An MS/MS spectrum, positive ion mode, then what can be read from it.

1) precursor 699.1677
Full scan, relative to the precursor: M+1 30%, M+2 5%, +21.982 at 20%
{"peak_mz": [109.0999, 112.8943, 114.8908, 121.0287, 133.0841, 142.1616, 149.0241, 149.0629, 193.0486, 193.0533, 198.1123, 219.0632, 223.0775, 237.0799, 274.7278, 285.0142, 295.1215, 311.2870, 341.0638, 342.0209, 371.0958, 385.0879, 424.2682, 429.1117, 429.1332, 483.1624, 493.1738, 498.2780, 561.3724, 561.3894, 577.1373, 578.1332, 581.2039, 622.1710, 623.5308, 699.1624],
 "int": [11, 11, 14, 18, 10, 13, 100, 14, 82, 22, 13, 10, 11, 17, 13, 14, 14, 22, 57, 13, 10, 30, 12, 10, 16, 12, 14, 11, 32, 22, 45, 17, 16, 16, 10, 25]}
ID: Best ion formula, uncertain: C37H31O14+. Eluted at 24.6 min. Energy setting: 15.

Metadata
Mass spectrometer: Waters SYNAPT G2-S
